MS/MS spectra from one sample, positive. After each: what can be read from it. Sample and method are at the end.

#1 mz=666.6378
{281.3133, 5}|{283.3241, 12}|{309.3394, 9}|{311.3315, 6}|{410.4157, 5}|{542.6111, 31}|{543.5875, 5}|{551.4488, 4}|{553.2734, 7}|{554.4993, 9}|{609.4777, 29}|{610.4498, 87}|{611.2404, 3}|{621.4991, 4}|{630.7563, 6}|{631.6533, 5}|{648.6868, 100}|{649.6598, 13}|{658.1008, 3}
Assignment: Tentative composition C42H84NO4+. Some main peaks are unassigned, so the spectrum may be mixed. Retention time: 59.4 min.

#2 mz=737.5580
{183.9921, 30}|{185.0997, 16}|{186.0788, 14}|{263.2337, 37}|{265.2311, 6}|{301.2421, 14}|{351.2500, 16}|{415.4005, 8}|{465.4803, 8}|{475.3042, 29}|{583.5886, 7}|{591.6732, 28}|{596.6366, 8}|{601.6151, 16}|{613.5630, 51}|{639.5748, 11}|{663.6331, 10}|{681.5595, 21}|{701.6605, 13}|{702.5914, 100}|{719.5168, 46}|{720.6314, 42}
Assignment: Tentative composition C42H78N2O6P+. A better scan would help confirm this. Retention time: 59.1 min.

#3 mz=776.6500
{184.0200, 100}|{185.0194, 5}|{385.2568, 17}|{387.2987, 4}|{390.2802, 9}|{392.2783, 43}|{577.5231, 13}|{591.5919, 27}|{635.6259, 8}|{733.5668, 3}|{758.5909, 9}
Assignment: Tentative composition C44H91NO7P+. A better scan would help confirm this. Some main peaks are unassigned, so the spectrum may be mixed. Retention time: 59.7 min.

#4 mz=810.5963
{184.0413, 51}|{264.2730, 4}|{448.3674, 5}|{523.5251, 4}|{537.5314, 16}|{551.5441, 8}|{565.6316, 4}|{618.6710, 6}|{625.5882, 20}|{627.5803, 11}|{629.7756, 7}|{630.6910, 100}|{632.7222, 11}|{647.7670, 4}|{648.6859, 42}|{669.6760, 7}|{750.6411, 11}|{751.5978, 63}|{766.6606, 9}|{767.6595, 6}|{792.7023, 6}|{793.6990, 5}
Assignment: Tentative composition C46H85NO8P+. A better scan would help confirm this. Some main peaks are unassigned, so the spectrum may be mixed. Retention time: 59.6 min.

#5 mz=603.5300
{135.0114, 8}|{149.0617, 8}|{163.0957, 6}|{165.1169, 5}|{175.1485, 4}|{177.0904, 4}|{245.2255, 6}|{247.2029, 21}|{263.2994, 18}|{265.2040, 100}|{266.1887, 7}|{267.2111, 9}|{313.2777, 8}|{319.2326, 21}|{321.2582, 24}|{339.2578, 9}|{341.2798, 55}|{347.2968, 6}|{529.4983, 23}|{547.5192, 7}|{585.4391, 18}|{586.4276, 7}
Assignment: Ion formula C39H71O4+; adduct and structure open. A better scan would help confirm this. Some main peaks are unassigned, so the spectrum may be mixed. Retention time: 59.0 min.

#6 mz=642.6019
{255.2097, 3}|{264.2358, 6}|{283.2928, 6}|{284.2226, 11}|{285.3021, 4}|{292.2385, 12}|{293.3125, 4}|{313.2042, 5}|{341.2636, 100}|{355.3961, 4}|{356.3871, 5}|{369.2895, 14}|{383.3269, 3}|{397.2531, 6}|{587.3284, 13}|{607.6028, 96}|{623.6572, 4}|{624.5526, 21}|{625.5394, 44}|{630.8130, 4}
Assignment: Tentative composition C39H80NO5+. Some main peaks are unassigned, so the spectrum may be mixed. Retention time: 60.4 min.

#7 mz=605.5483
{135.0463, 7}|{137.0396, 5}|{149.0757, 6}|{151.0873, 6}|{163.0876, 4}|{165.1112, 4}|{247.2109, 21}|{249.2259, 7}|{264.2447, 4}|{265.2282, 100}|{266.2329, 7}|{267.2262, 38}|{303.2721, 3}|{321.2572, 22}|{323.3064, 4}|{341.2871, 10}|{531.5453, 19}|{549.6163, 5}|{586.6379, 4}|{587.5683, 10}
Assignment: Ion formula C39H73O4+; adduct and structure open. A better scan would help confirm this. Retention time: 59.8 min.

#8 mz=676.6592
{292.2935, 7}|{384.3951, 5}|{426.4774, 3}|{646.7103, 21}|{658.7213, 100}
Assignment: Ion formula C44H86NO3+; adduct and structure open. A better scan would help confirm this. Some main peaks are unassigned, so the spectrum may be mixed. Retention time: 60.2 min.

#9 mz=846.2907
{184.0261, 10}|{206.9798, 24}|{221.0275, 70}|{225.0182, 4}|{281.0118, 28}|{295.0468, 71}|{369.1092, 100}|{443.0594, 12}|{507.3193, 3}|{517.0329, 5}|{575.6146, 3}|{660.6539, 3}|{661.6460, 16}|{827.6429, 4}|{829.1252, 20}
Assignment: Reads as siloxane background ion. A better scan would help confirm this. Retention time: 60.4 min.

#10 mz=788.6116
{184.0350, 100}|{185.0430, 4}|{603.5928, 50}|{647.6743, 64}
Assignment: Tentative composition C44H87NO8P+. A better scan would help confirm this. Retention time: 60.6 min.

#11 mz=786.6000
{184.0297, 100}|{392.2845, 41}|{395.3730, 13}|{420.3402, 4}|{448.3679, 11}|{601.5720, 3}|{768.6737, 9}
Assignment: Tentative composition C44H85NO8P+. Retention time: 60.6 min.

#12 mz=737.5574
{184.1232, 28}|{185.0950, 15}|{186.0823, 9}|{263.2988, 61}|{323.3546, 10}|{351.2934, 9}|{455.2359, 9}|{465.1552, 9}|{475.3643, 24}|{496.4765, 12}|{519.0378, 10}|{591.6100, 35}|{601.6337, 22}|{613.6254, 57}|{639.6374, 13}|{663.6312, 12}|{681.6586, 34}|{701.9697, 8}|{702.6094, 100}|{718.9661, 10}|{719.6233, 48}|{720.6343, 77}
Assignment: Tentative composition C42H78N2O6P+. A better scan would help confirm this. Some main peaks are unassigned, so the spectrum may be mixed. Retention time: 60.5 min.

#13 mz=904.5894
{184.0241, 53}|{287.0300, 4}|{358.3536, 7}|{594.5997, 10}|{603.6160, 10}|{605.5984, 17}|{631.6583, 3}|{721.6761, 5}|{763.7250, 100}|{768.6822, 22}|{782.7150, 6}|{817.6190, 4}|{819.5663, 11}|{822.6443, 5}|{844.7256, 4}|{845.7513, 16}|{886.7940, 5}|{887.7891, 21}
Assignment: Tentative composition C47H87NO13P+. Some main peaks are unassigned, so the spectrum may be mixed. Retention time: 60.3 min.

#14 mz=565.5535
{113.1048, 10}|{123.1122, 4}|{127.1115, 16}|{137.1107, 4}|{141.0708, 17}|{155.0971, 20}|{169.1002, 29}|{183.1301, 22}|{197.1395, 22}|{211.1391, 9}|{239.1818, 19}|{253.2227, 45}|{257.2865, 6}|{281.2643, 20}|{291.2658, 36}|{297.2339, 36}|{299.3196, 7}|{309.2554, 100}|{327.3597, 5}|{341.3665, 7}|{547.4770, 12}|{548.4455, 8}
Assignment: Fragments with one fitting formula: 169.1002 C13H13+, 127.1115 C8H15O+. Formula: undetermined. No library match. Retention time: 60.0 min.

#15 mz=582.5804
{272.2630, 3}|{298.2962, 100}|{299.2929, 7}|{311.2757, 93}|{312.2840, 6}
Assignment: Ion formula C37H76NO3+; adduct and structure open. A better scan would help confirm this. Retention time: 60.2 min.

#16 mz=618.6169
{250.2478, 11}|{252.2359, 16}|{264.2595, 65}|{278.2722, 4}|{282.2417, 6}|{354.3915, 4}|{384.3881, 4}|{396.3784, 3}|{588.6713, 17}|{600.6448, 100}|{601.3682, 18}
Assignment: Ion formula C41H80NO2+; adduct and structure open. A better scan would help confirm this. Some main peaks are unassigned, so the spectrum may be mixed. Retention time: 59.7 min.

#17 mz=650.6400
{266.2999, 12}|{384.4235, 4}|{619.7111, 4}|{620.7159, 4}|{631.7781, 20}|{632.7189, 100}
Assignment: Reads as inorganic or metal-containing ion. Retention time: 59.3 min.

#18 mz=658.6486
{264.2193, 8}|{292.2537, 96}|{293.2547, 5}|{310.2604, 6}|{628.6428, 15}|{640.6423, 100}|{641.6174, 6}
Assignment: Tentative composition C44H84NO2+. A better scan would help confirm this. Retention time: 60.2 min.

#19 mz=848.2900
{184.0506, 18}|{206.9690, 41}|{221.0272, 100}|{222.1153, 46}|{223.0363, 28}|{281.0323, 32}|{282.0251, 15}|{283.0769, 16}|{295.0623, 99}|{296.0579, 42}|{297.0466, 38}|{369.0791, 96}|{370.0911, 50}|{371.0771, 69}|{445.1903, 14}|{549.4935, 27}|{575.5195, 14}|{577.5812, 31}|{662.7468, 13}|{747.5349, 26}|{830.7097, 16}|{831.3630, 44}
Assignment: Reads as siloxane background ion. A better scan would help confirm this. Retention time: 60.5 min.

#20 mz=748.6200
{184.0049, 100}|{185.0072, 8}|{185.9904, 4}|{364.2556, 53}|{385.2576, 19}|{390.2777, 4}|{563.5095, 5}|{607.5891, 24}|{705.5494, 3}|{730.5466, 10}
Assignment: Tentative composition C42H87NO7P+. A better scan would help confirm this. Some main peaks are unassigned, so the spectrum may be mixed. Retention time: 59.6 min.

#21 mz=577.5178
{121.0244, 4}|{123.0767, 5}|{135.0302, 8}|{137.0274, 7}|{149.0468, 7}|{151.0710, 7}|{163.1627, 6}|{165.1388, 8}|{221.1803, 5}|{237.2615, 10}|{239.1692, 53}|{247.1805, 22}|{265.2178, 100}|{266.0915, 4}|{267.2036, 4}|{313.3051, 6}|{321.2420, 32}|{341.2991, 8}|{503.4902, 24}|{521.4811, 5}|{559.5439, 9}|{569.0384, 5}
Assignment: Ion formula C37H69O4+; adduct and structure open. A better scan would help confirm this. Retention time: 60.4 min.

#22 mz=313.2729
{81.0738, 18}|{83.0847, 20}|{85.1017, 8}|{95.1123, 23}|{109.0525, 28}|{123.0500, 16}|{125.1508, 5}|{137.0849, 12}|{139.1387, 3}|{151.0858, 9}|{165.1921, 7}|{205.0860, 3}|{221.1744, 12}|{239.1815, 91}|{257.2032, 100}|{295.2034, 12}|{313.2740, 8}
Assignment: Tentative composition C19H37O3+. Some main peaks are unassigned, so the spectrum may be mixed. Retention time: 60.2 min.

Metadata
Source: Homo sapiens
Instrument: LTQ Orbitrap Velos
Preparation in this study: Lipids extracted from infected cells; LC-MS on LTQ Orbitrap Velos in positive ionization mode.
This injection: treatment: mock infection; strain: 2B4; time: 0 h post-infection; material: cells; dose: MOI 5; method: lipidomics, positive ionization, LTQ Orbitrap Velos
Dataset: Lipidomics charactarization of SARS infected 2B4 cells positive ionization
Keywords: proteomics
